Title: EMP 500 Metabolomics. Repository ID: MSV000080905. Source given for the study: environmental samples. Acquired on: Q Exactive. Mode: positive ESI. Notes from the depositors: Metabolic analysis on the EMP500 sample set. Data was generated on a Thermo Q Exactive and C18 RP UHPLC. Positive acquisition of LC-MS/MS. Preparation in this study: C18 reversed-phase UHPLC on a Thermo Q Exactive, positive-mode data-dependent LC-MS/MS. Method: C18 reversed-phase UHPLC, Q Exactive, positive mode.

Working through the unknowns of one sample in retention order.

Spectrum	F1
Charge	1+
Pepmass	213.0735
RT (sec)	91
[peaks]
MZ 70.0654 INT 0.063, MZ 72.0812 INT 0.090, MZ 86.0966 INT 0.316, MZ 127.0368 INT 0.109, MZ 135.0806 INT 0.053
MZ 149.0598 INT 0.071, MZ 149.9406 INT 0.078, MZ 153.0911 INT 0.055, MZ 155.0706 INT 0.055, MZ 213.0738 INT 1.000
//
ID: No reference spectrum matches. Formula: undetermined. Small ions: 70.0654 C4H8N+. Commonly read as 70.0654 (proline immonium), though other structures fit.

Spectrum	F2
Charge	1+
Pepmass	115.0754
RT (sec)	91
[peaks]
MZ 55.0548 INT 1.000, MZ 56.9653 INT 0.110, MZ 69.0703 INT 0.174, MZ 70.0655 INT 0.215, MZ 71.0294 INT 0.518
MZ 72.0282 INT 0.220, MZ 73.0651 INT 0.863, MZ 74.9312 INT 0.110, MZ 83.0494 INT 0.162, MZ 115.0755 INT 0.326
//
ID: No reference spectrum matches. Formula: undetermined. Mass differences fit CH4O to 83.0494, C2H2O to 73.0651, CH2O2 to 69.0703, C2H4O2 to 55.0548. Small ions: 70.0655 C4H8N+, 69.0703 C5H9+, 55.0548 C4H7+. Commonly read as 70.0655 (proline immonium), though other structures fit.

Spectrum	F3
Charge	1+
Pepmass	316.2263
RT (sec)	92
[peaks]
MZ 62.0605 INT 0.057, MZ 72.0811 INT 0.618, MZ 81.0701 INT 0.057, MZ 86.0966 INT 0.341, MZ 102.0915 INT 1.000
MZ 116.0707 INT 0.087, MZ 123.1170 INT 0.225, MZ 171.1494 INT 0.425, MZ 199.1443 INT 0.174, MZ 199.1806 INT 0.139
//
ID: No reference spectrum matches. Formula: undetermined. Small ions: 123.1170 C9H15+, 116.0707 C5H10NO2+, 86.0966 C5H12N+, 81.0701 C6H9+, 72.0811 C4H10N+, 62.0605 C2H8NO+. Commonly read as 86.0966 (leucine or isoleucine immonium), though other structures fit.

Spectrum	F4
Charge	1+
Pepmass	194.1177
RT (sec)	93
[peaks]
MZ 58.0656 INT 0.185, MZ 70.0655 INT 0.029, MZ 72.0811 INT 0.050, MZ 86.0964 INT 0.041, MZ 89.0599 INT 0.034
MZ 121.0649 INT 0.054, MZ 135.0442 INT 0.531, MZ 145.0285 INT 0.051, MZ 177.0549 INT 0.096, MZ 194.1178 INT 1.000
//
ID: Ion C11H16NO2+, likely [M]+ of C11H16NO2; structure open.
Peak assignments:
  m/z 58.0656 C3H8N+
  m/z 70.0655 C4H8N+
  m/z 72.0811 C4H10N+
  m/z 86.0964 C5H12N+
  m/z 121.0649 C8H9O+ (C3H7NO lost)
  m/z 135.0442 C8H7O2+ (C3H9N lost)
  m/z 194.1178 C11H16NO2+ (precursor)
Ranked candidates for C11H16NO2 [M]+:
  56% (4-carboxyphenyl)methyl-trimethylazanium, C[N+](C)(C)Cc1ccc(C(=O)O)cc1
  6% (3-carboxyphenyl)methyl-trimethylazanium, C[N+](C)(C)Cc1cccc(C(=O)O)c1
  38% something else

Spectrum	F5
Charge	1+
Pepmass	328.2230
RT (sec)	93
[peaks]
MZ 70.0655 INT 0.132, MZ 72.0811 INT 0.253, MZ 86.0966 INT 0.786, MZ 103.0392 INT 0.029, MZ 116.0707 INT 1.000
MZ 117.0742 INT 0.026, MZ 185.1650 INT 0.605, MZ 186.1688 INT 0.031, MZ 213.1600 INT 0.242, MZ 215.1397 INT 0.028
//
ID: Tentatively Leu-Val-Pro, CC(C)CC(N)C(=O)NC(C(=O)N1CCCC1C(=O)O)C(C)C or a related isomer (C16H29N3O4, [M+H]+). Class: Carboxylic acids and derivatives.
Peak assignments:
  m/z 70.0655 C4H8N+
  m/z 72.0811 C4H10N+
  m/z 86.0966 C5H12N+
  m/z 116.0707 C5H10NO2+
  m/z 185.1650 C10H21N2O+
  m/z 213.1600 C11H21N2O2+
Ranked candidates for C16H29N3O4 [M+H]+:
  10% Ile-Val-Pro, CCC(C)C(N)C(=O)NC(C(=O)N1CCCC1C(=O)O)C(C)C
  8% Val-Ile-Pro, CCC(C)C(NC(=O)C(N)C(C)C)C(=O)N1CCCC1C(=O)O
  6% Leu-Val-Pro, CC(C)CC(N)C(=O)NC(C(=O)N1CCCC1C(=O)O)C(C)C
  4% Val-Leu-Pro, CC(C)CC(NC(=O)C(N)C(C)C)C(=O)N1CCCC1C(=O)O
  72% something else

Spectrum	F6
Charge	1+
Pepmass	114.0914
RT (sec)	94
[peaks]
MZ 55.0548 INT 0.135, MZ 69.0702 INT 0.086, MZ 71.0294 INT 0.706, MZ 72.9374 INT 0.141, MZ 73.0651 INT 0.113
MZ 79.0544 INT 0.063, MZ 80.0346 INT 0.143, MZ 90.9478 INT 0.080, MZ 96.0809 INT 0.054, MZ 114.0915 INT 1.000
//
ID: Composition C6H12NO+; not identified further.

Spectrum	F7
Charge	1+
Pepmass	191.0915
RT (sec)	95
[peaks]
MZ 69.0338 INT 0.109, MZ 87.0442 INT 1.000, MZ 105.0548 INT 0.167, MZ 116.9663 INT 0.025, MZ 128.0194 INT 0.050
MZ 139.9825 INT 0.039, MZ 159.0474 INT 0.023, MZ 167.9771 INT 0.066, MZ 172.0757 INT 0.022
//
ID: Ion C8H15O5+, likely [M+H]+ of C8H14O5; structure open.
Peak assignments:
  m/z 69.0338 C4H5O+
  m/z 87.0442 C4H7O2+
  m/z 105.0548 C4H9O3+ (C4H6O2 lost)
Ranked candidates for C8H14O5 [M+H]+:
  19% CC(O)CC(=O)OC(C)CC(=O)O
  81% something else

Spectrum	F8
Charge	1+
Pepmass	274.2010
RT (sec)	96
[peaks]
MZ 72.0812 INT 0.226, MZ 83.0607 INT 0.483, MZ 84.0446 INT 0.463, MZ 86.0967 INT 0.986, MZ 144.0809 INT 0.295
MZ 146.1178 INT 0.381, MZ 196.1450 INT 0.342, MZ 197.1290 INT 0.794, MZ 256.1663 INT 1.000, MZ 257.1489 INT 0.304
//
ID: Ion formula probably C14H28NO4+. This scan alone may not settle the call.
Peak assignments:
  m/z 72.0812 C4H10N+
  m/z 84.0446 C4H6NO+
  m/z 86.0967 C5H12N+
  m/z 144.0809 C10H10N+
  m/z 146.1178 C7H16NO2+

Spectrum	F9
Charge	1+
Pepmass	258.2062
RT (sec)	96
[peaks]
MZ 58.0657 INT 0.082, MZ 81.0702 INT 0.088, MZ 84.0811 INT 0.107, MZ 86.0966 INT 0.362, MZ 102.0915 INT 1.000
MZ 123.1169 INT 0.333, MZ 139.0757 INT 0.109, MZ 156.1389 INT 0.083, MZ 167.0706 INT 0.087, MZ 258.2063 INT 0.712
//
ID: Ion C14H28NO3+, likely [M+H]+ of C14H27NO3; structure open.
Peak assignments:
  m/z 58.0657 C3H8N+
  m/z 81.0702 C6H9+
  m/z 84.0811 C5H10N+
  m/z 86.0966 C5H12N+
  m/z 102.0915 C5H12NO+
  m/z 123.1169 C9H15+
  m/z 139.0757 C8H11O2+
  m/z 156.1389 C9H18NO+
  m/z 258.2063 C14H28NO3+ (precursor)

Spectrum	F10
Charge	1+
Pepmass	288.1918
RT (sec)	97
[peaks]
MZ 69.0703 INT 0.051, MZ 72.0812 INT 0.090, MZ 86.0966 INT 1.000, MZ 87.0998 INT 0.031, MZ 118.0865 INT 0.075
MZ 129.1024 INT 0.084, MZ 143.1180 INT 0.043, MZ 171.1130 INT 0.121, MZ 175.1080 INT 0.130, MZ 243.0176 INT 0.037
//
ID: Tentatively Ile-Gly-Val, CCC(C)C(N)C(=O)NCC(=O)NC(C(=O)O)C(C)C or a related isomer (C13H25N3O4, [M+H]+). Class: Polypeptides.
Peak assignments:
  m/z 69.0703 C5H9+
  m/z 72.0812 C4H10N+
  m/z 86.0966 C5H12N+
  m/z 118.0865 C5H12NO2+
  m/z 129.1024 C6H13N2O+
  m/z 143.1180 C7H15N2O+
  m/z 171.1130 C8H15N2O2+
  m/z 175.1080 C7H15N2O3+
Ranked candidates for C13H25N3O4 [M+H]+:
  57% Ile-Gly-Val, CCC(C)C(N)C(=O)NCC(=O)NC(C(=O)O)C(C)C
  6% Leu-Gly-Val, CC(C)CC(N)C(=O)NCC(=O)NC(C(=O)O)C(C)C
  37% something else

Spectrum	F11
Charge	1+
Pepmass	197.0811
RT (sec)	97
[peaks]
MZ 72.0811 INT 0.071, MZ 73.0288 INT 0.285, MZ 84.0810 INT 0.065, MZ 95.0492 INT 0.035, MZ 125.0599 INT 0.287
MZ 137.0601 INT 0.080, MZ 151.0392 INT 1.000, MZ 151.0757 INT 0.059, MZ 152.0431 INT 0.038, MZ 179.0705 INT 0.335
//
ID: [M+H]+ of C10H12O4; best candidate, uncertain: beta-Hydroxypropiovanillone, COc1cc(C(=O)CCO)ccc1O. Class: Organooxygen compounds.
Peak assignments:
  m/z 73.0288 C3H5O2+
  m/z 125.0599 C7H9O2+ (C3H4O2 lost)
  m/z 137.0601 C8H9O2+ (C2H4O2 lost)
  m/z 151.0392 C8H7O3+ (C2H6O lost)
  m/z 151.0757 C9H11O2+ (CH2O2 lost)
  m/z 179.0705 C10H11O3+ (H2O lost)
Ranked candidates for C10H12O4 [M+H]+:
  56% beta-Hydroxypropiovanillone, COc1cc(C(=O)CCO)ccc1O
  3% 3-hydroxy-1-(3-hydroxy-4-methoxyphenyl)propan-1-one, COc1ccc(C(=O)CCO)cc1O
  41% something else

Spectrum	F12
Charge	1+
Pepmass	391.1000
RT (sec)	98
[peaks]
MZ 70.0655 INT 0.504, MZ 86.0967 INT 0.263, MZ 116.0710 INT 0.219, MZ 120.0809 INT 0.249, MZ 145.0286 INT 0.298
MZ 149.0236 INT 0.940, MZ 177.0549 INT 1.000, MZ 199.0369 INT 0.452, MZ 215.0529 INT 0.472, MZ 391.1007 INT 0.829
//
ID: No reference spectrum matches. Formula: undetermined. Small ions: 120.0809 C8H10N+, 116.0710 C5H10NO2+, 86.0967 C5H12N+, 70.0655 C4H8N+. Commonly read as 120.0809 (phenylalanine immonium), 86.0967 (leucine or isoleucine immonium), 70.0655 (proline immonium), though other structures fit.

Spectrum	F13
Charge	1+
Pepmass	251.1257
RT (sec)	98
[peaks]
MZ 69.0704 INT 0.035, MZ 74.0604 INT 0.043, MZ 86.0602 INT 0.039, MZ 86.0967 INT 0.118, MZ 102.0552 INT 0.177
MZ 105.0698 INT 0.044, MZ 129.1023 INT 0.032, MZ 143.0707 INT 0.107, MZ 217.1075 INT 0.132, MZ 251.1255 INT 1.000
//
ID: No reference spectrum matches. Formula: undetermined. Small ions: 143.0707 C7H11O3+, 102.0552 C4H8NO2+, 86.0967 C5H12N+, 86.0602 C4H8NO+, 74.0604 C3H8NO+, 69.0704 C5H9+. Commonly read as 86.0967 (leucine or isoleucine immonium), though other structures fit.

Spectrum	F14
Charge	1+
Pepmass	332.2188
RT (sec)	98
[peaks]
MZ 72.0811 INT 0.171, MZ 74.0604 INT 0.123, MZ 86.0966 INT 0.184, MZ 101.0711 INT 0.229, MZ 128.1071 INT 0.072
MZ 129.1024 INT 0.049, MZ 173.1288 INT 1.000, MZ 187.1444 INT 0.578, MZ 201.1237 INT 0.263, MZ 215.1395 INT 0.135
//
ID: Ion C15H30N3O5+, likely [M+H]+ of C15H29N3O5; structure open.
Peak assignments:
  m/z 72.0811 C4H10N+
  m/z 74.0604 C3H8NO+
  m/z 86.0966 C5H12N+
  m/z 101.0711 C4H9N2O+
  m/z 128.1071 C7H14NO+
  m/z 129.1024 C6H13N2O+
  m/z 173.1288 C8H17N2O2+
  m/z 187.1444 C9H19N2O2+
  m/z 201.1237 C9H17N2O3+
  m/z 215.1395 C10H19N2O3+
Ranked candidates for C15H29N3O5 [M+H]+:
  20% Thr-Val-Leu, CC(C)CC(NC(=O)C(NC(=O)C(N)C(C)O)C(C)C)C(=O)O
  14% Thr-Val-Ile, CCC(C)C(NC(=O)C(NC(=O)C(N)C(C)O)C(C)C)C(=O)O
  66% something else

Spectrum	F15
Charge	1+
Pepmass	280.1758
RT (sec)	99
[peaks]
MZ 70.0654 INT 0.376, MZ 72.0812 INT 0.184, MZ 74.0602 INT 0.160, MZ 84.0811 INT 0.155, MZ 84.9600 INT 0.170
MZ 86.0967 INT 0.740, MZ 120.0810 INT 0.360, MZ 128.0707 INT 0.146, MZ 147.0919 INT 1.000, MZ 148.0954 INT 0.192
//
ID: Ion formula probably C12H26NO6+. Another ion of the same compound would help confirm this.
Peak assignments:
  m/z 70.0654 C4H8N+
  m/z 72.0812 C4H10N+
  m/z 74.0602 C3H8NO+
  m/z 84.0811 C5H10N+
  m/z 86.0967 C5H12N+
  m/z 120.0810 C8H10N+
  m/z 128.0707 C6H10NO2+
